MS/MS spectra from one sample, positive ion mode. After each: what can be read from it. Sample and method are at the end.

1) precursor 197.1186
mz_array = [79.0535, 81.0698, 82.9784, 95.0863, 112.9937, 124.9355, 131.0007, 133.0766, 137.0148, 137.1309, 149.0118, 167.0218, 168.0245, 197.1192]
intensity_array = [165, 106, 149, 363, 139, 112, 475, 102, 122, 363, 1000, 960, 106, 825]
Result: Low-mass fragments fit 95.0863 C7H11+, 81.0698 C6H9+. No formula scored well. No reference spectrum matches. Elutes at 377 s.

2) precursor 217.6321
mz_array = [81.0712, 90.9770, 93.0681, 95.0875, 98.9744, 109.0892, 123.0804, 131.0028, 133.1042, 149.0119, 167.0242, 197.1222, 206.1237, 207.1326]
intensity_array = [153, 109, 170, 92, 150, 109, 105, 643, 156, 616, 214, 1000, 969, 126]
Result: No formula scored well. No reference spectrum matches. Elutes at 378 s.

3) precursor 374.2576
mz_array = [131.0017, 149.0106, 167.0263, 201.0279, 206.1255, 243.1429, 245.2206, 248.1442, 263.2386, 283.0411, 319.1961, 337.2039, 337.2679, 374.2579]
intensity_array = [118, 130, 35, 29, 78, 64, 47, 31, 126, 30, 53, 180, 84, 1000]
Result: No formula scored well. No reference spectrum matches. Elutes at 380 s.

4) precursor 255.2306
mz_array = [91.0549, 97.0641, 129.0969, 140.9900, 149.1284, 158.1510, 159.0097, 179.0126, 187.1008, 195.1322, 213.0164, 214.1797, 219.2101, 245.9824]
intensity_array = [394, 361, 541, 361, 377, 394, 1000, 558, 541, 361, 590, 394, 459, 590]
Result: Best ion formula, uncertain: C16H31O2+. A better scan would help confirm this. Some main peaks are unassigned, so the spectrum may be mixed. Elutes at 407 s.

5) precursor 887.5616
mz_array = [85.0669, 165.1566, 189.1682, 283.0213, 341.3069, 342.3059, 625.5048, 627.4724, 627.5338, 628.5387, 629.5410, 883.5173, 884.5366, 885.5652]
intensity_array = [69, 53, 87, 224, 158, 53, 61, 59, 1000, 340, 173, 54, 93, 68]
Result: Likely the lipid PI 38:4 (C47H83O13P, [M+H]+). Confidence 0.85. Elutes at 418 s.
Peak formulas, by exact mass: 627.4724 C36H68O6P+; 627.5338 C41H71O4+

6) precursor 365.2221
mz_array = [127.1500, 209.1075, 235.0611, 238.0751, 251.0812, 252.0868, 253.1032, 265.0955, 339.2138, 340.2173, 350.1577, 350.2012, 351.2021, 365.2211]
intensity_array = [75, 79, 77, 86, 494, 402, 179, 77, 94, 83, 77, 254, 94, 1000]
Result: Likely formula C23H28N2O2 ([M+H]+, ion C23H29N2O2+). Confidence 0.84. Elutes at 484 s.
Structure candidates for C23H28N2O2 [M+H]+, most likely first: 1-(methylamino)-4-(octylamino)anthracene-9,10-dione, CCCCCCCCNc1ccc(NC)c2c1C(=O)c1ccccc1C2=O 0.09; 1-(butylamino)-4-(3-methylbutylamino)anthracene-9,10-dione, CCCCNc1ccc(NCCC(C)C)c2c1C(=O)c1ccccc1C2=O 0.08; 1-(butylamino)-4-(pentan-2-ylamino)anthracene-9,10-dione, CCCCNc1ccc(NC(C)CCC)c2c1C(=O)c1ccccc1C2=O 0.06; CCCCNc1ccc(N(C)CCCC)c2c1C(=O)c1ccccc1C2=O (in silico) 0.05; CCCCCNc1ccc(NCCCC)c2c1C(=O)c1ccccc1C2=O (in silico) 0.03; none of these 0.69
Peak formulas, by exact mass: 209.1075 C14H13N2+; 235.0611 C15H9NO2+•; 251.0812 C15H11N2O2+; 252.0868 C15H12N2O2+•; 265.0955 C16H13N2O2+; 365.2211 C23H29N2O2+ (precursor)

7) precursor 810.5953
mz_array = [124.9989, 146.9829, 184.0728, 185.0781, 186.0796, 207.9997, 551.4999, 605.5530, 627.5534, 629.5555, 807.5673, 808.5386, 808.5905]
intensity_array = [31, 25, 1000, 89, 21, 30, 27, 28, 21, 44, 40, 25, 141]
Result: Likely formula C46H84NO8P ([M+H]+, ion C46H85NO8P+). Likely class: Glycerophospholipids. Confidence 0.92. Elutes at 487 s.
Peak formulas, by exact mass: 184.0728 C5H15NO4P+

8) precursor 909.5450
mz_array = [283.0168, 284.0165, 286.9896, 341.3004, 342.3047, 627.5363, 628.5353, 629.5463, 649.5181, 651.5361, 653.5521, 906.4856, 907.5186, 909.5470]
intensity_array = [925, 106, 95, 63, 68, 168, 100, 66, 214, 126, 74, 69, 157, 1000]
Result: Likely the lipid PI 38:4 (C47H83O13P, [M+Na]+). Confidence 0.75. Elutes at 491 s.
Peak formulas, by exact mass: 283.0168 C6H13NaO9P+; 284.0165 C11H8O9+•; 627.5363 C41H71O4+; 653.5521 C43H73O4+; 909.5470 C47H83NaO13P+ (precursor)

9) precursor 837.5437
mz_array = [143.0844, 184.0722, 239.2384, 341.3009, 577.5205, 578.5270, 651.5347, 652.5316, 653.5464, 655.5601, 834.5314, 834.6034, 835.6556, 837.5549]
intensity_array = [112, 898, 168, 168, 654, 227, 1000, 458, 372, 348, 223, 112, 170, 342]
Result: [M+H]+ of PS 40:6, C46H78NO10P. The selected precursor is its M+1 isotope peak. Confidence 0.91. Elutes at 519 s.

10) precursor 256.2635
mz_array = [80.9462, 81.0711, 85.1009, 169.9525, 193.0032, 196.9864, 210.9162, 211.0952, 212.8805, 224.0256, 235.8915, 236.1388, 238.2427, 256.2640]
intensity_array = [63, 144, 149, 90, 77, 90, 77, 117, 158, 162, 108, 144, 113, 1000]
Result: Best ion formula, uncertain: C16H34NO+. Elutes at 529 s.

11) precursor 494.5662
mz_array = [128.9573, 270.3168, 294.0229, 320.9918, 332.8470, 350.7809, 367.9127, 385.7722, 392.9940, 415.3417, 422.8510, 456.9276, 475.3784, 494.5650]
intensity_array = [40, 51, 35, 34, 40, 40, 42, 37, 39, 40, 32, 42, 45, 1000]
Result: Best ion formula, uncertain: C34H72N+. Elutes at 529 s.

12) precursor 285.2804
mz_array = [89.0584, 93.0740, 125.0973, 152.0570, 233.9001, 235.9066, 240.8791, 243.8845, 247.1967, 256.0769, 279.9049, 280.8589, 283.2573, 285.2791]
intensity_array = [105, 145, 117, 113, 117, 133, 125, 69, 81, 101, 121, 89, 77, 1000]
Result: Best ion formula, uncertain: C18H37O2+. A better scan would help confirm this. Elutes at 544 s.

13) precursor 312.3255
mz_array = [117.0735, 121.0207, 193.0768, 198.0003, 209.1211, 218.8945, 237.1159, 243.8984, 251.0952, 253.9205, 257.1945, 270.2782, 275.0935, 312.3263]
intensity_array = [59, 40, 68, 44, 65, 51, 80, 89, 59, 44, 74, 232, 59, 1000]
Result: Best ion formula, uncertain: C20H42NO+. Elutes at 549 s.

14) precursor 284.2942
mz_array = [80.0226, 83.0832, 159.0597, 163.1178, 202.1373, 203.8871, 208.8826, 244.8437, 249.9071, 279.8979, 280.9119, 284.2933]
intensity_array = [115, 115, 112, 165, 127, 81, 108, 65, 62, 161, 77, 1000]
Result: Best ion formula, uncertain: C18H38NO+. Elutes at 560 s.

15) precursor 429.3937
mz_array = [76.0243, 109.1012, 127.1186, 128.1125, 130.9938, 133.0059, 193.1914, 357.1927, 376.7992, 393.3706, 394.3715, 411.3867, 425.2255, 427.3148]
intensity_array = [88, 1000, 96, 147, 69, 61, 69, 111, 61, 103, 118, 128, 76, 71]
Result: Best ion formula, uncertain: C26H53O4+. Confidence 0.84. Elutes at 572 s.
Peak formulas, by exact mass: 109.1012 C8H13+; 393.3706 C26H49O2+ (loss of 2 H2O)

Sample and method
Instrument: maXis
Run type: pooled QC
Dataset: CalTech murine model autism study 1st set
